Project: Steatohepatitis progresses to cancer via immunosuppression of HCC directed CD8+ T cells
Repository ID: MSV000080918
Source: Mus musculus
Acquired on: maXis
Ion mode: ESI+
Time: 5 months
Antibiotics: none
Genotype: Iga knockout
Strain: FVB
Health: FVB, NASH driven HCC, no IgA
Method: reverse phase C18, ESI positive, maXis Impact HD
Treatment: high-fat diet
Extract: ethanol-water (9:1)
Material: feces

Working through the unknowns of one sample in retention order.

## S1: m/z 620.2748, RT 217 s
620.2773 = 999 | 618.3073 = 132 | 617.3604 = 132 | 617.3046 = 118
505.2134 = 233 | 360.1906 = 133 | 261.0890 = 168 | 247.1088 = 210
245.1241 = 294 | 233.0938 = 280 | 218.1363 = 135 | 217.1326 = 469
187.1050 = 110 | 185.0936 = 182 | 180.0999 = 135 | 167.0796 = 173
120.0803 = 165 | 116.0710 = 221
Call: Low-mass fragments fit 120.0803 C8H10N+, 116.0710 C5H10NO2+.

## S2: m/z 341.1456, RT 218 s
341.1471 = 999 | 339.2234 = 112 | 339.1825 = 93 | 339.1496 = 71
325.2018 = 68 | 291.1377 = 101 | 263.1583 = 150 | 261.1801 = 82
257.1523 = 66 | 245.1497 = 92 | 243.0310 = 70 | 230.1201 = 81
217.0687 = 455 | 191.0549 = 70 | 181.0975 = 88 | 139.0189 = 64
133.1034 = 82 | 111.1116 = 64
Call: Best ion formula, uncertain: C17H22N2NaO4+. Another ion of the same compound would help confirm this.

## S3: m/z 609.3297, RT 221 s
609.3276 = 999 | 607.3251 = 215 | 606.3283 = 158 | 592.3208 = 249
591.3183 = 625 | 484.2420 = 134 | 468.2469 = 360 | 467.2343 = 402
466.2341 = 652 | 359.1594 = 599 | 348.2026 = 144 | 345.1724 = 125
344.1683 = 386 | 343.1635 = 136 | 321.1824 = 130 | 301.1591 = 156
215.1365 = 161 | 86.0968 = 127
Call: Precursor loses H2O to 591.3183. Low-mass fragments fit 86.0968 C5H12N+.

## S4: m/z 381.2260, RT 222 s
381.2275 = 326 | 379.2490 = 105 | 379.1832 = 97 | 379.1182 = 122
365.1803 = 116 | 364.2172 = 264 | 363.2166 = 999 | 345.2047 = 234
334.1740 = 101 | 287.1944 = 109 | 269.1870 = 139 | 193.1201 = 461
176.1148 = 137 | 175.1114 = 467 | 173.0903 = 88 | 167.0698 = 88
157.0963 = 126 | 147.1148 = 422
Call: Best ion formula, uncertain: C21H33O6+. This scan alone may not settle the call.

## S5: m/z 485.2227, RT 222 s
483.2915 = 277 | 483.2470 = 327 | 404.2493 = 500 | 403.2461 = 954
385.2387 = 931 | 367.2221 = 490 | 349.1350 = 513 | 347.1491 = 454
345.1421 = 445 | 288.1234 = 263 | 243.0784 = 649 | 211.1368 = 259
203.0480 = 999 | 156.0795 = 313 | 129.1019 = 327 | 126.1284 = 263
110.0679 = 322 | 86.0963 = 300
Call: Low-mass fragments fit 156.0795 C11H10N+, 129.1019 C6H13N2O+, 86.0963 C5H12N+.

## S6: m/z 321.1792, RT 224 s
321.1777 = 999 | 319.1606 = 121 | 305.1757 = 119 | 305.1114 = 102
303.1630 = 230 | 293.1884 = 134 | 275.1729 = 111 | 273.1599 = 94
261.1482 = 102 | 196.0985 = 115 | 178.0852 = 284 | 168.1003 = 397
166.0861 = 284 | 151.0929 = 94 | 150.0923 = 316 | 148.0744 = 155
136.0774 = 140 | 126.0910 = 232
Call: Ion C17H25N2O4+, likely [M+H]+ of C17H24N2O4; structure open.

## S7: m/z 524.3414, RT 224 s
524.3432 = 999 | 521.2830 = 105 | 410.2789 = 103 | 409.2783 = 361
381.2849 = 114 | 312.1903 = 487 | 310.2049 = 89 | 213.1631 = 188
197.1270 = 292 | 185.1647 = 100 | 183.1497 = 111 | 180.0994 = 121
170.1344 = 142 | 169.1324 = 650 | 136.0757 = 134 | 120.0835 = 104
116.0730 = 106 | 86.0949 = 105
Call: Best ion formula, uncertain: C26H46N5O6+.
Ranked candidates for C26H45N5O6 [M+H]+: CC(C)CC(NC(=O)C(N)C(C)C)C(=O)N1CCCC1C(=O)NC(C(=O)N1CCCC1C(=O)O)C(C)C (21%); CCC(C)C(N)C(=O)NC(C(=O)N1CCCC1C(=O)NC(C(=O)N1CCCC1C(=O)O)C(C)C)C(C)C (in silico) (4%); CC(C)CC(NC(=O)C(NC(=O)C1CCCN1C(=O)C(N)C(C)C)C(C)C)C(=O)N1CCCC1C(=O)O (3%); other (72%)

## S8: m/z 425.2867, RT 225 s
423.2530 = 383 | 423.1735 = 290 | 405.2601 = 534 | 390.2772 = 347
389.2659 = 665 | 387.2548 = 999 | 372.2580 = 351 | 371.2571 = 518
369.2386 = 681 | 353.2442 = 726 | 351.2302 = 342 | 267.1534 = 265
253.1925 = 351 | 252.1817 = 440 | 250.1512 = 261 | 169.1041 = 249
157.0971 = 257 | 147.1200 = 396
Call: Best ion formula, uncertain: C24H41O6+. Some main peaks are unassigned, so the spectrum may be mixed.

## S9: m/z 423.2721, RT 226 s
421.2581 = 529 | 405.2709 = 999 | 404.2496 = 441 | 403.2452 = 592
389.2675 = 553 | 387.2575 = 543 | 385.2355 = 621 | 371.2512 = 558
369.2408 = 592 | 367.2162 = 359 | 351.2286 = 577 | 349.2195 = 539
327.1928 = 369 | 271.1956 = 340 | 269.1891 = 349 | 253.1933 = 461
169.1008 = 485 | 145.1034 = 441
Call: Best ion formula, uncertain: C24H39O6+.

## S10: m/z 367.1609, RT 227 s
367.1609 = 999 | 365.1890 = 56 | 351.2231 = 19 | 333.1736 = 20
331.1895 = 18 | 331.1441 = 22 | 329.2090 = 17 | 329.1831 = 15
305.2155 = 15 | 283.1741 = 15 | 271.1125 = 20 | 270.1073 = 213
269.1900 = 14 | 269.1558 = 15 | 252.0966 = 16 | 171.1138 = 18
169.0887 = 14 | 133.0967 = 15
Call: Ion C19H24N2NaO4+, likely [M+Na]+ of C19H24N2O4; structure open. This scan alone may not settle the call.

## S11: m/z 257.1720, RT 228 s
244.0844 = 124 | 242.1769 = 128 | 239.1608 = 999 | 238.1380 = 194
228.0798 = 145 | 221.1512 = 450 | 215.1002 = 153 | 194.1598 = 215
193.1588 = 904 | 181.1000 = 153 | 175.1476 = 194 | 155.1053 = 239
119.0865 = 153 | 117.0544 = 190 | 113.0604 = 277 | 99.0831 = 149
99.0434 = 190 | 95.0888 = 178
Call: Best ion formula, uncertain: C14H25O4+. This scan alone may not settle the call.

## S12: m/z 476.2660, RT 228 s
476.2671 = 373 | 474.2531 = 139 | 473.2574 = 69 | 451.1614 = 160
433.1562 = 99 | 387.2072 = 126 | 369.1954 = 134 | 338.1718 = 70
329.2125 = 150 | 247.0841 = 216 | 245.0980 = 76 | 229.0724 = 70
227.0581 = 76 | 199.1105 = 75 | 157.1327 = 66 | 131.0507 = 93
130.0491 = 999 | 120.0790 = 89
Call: Best ion formula, uncertain: C23H42NO7S+.
Ranked candidates for C23H41NO7S [M+H]+: CCCCCCCCCCCC(CC(=O)OCCSCCC(=O)NCC(=O)O)OC(C)=O (6%); CCCCCCCOC(=O)CC(SCC(NC(C)=O)C(=O)O)C(=O)OCCCCCCC (in silico) (5%); other (89%)

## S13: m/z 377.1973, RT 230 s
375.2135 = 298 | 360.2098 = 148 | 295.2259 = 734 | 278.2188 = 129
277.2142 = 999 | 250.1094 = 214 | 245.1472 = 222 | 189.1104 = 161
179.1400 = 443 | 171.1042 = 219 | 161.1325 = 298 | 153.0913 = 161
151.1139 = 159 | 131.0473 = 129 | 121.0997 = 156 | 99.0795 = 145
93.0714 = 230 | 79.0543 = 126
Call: Low-mass fragments fit 161.1325 C12H17+, 153.0913 C9H13O2+, 79.0543 C6H7+.

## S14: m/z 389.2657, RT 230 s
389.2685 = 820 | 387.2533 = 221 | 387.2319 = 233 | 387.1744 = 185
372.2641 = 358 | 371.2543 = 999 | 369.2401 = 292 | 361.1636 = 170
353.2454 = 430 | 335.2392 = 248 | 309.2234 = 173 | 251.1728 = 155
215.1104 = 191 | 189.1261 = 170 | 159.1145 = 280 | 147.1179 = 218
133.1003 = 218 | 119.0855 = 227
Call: Best ion formula, uncertain: C24H37O4+.

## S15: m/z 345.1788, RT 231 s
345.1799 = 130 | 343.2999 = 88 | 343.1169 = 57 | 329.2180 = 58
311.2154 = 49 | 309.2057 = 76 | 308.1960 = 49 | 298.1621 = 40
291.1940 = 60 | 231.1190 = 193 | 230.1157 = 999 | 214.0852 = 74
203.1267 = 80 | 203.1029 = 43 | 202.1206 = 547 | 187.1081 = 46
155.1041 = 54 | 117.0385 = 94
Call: Ion C19H25N2O4+, likely [M+H]+ of C19H24N2O4; structure open. This scan alone may not settle the call.
